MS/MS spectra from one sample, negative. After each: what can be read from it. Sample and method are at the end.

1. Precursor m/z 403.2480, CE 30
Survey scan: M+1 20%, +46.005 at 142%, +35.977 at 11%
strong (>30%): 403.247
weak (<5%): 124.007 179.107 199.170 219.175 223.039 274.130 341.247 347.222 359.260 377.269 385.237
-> Likely formula C24H36O5 ([M-H]-, ion C24H35O5-). RT 278 s.

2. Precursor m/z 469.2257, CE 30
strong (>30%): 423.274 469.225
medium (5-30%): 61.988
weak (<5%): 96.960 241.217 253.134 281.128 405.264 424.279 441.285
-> Tentative composition C24H37O7S-. This spectrum alone may not be enough to confirm it. The spectrum may be mixed. RT 279 s.

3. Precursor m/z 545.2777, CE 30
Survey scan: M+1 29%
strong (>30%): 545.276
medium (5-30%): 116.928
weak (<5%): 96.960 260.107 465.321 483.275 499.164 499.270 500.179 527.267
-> Composition C27H45O9S-; not identified further. A better scan would help confirm this. RT 279 s.

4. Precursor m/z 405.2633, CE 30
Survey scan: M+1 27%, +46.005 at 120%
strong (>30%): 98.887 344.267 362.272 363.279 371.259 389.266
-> Composition C24H37O5-; not identified further. A better scan would help confirm this. Much of the strong signal is not assigned to this ion. RT 280 s.

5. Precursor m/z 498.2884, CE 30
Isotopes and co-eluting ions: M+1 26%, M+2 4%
strong (>30%): 498.288 [precursor]
weak (<5%): 71.892 73.999 79.957 80.965 [HO3S-] 89.025 [C3H5O3-] 96.960 [HO4S-] 113.121 116.928 295.108 296.116 300.696 463.304
-> Tentative composition C26H44NO6S-. A better scan would help confirm this. RT 277 s.

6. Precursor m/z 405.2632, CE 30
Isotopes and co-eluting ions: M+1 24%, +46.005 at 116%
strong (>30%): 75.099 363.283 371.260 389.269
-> Tentative composition C24H37O5-. RT 281 s.

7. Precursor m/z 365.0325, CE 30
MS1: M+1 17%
strong (>30%): 285.076 [C16H13O5- loss of SO3]
medium (5-30%): 165.019 [C8H5O4-] 365.033 [precursor]
-> Likely formula C16H14O8S ([M-H]-, ion C16H13O8S-). RT 276 s.

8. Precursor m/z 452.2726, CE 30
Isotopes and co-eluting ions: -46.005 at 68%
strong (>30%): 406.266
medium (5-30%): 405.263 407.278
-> Composition C25H39O7-; not identified further. What was isolated is the M+1 isotope of that ion. RT 279 s.

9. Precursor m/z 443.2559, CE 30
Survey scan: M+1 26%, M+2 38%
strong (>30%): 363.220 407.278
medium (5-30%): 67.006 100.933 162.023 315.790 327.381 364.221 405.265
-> Composition C24H40ClO5-; not identified further. Much of the strong signal is not assigned to this ion. RT 276 s.

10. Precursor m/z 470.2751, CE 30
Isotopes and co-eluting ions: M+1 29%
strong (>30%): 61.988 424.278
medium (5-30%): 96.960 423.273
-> Tentative composition C24H40NO8-. A better scan would help confirm this. RT 281 s.

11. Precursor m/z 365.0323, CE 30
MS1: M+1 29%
strong (>30%): 285.076 [C16H13O5- loss of SO3]
medium (5-30%): 165.019 [C8H5O4-] 365.032 [precursor]
weak (<5%): 329.233
-> Likely formula C16H14O8S ([M-H]-, ion C16H13O8S-). RT 281 s.

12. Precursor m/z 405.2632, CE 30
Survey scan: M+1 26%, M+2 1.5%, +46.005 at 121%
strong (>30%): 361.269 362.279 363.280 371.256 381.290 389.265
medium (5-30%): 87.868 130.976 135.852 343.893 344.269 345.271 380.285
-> Composition C24H37O5-; not identified further. A better scan would help confirm this. Much of the strong signal is not assigned to this ion. RT 280 s.

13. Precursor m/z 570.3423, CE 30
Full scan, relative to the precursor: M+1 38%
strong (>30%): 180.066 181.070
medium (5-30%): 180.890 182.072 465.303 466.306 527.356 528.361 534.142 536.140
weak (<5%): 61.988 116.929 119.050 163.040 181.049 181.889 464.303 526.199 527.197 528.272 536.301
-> [M-H]- of C33H49NO7: Tyr-CA, CC(CCC(=O)NC(Cc1ccc(O)cc1)C(=O)O)C1CCC2C3C(O)CC4CC(O)CCC4(C)C3CC(O)C12C, or an isomer much like it. RT 278 s.

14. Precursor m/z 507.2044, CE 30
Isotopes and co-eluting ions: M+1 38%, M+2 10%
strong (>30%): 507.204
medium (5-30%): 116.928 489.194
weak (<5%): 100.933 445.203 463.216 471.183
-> Neutral losses: H2O to 489.194, 2 H2O to 471.183. RT 276 s.

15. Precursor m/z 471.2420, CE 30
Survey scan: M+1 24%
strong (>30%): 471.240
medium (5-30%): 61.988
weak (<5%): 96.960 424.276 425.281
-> Tentative composition C24H39O7S-. RT 276 s.

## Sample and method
Species: Mus musculus
Instrument: Thermo Orbitrap Exploris 120
Study design: Young mice were gavaged with sodium fluoride at low or high dose or with saline for 8 weeks to test how fluoride affects the intestinal barrier and gut microbiota. Ileal contents were profiled by untargeted metabolomics to link metabolite changes to barrier and cytoskeleton effects.
Run details: material: ileal contents; strain: C57BL/6J; treatment: sodium fluoride (gavage); extract: 80% methanol-water; time: 8 weeks; dose: 12 mg/kg
Dataset: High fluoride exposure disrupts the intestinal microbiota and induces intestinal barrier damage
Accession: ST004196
